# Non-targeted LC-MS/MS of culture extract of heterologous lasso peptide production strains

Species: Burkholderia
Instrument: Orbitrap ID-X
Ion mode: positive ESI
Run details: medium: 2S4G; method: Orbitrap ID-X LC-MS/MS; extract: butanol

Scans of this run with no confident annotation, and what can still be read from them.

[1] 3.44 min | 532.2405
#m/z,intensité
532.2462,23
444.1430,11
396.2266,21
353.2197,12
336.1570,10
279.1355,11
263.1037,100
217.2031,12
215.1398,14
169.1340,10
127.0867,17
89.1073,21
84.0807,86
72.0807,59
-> Small ions: 169.1340 C9H17N2O+, 127.0867 C6H11N2O+, 89.1073 C4H13N2+, 84.0807 C5H10N+, 72.0807 C4H10N+. Possible markers: 84.0807 (lysine or pipecolate immonium). No formula scored well. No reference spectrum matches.

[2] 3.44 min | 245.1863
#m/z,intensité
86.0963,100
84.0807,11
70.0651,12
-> [M+H]+ of C12H24N2O3; a weak lead is H-Leu-Ile-OH, CCC(C)C(NC(=O)C(N)CC(C)C)C(=O)O or something close to it.
Peak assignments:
70.0651 C4H8N+
84.0807 C5H10N+
86.0963 C5H12N+

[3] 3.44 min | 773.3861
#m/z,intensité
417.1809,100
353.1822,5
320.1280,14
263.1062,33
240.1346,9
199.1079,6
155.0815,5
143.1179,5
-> Small ions: 155.0815 C7H11N2O2+, 143.1179 C7H15N2O+. No formula scored well. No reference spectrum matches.

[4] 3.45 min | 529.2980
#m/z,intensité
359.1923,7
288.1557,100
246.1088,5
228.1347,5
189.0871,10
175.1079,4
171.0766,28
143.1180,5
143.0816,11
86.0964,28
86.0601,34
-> Ion C23H41N6O8+, likely [M+H]+ of C23H40N6O8; structure open.
Peak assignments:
86.0601 C4H8NO+
86.0964 C5H12N+
143.0816 C6H11N2O2+
143.1180 C7H15N2O+
171.0766 C7H11N2O3+
175.1079 C7H15N2O3+
189.0871 C7H13N2O4+
228.1347 C10H18N3O3+
246.1088 C9H16N3O5+
288.1557 C12H22N3O5+
359.1923 C15H27N4O6+

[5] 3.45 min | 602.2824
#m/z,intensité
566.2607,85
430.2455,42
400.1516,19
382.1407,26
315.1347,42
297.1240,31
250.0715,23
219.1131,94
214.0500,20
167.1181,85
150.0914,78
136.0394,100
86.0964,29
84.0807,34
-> Ion C29H40N5O9+, likely [M+H]+ of C29H39N5O9; structure open.
Peak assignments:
84.0807 C5H10N+
86.0964 C5H12N+
136.0394 C7H6NO2+
150.0914 C9H12NO+
167.1181 C9H15N2O+
214.0500 C12H8NO3+
219.1131 C12H15N2O2+
250.0715 C12H12NO5+
297.1240 C17H17N2O3+
315.1347 C17H19N2O4+
382.1407 C20H20N3O5+
400.1516 C20H22N3O6+
566.2607 C29H36N5O7+ (loss of 2 H2O)

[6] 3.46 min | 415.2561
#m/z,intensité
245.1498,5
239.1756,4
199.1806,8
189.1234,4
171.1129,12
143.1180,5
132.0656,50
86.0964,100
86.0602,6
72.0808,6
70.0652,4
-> Ion formula probably C19H35N4O6+.
Peak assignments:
70.0652 C4H8N+
72.0808 C4H10N+
86.0602 C4H8NO+
86.0964 C5H12N+
132.0656 C5H10NO3+
143.1180 C7H15N2O+
171.1129 C8H15N2O2+
189.1234 C8H17N2O3+
199.1806 C11H23N2O+
239.1756 C13H23N2O2+
245.1498 C11H21N2O4+

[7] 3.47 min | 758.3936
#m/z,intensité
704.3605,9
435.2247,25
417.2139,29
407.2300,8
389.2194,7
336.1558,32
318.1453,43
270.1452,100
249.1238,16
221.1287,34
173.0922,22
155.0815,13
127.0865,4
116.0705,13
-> Small ions: 173.0922 C7H13N2O3+, 155.0815 C7H11N2O2+, 116.0705 C5H10NO2+. No formula scored well. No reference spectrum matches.

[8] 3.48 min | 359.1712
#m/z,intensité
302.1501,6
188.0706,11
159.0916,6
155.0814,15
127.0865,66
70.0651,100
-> [M+H]+ of C18H22N4O4; probably NCC(=O)N1CCCC1C(=O)NC(Cc1c[nH]c2ccccc12)C(=O)O or a near isomer.
Structure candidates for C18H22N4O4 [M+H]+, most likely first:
NCC(=O)N1CCCC1C(=O)NC(Cc1c[nH]c2ccccc12)C(=O)O 74%
something else 26%
Peak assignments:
70.0651 C4H8N+
127.0865 C6H11N2O+
155.0814 C7H11N2O2+
159.0916 C10H11N2+
188.0706 C11H10NO2+
302.1501 C16H20N3O3+ (loss of C2H3NO)
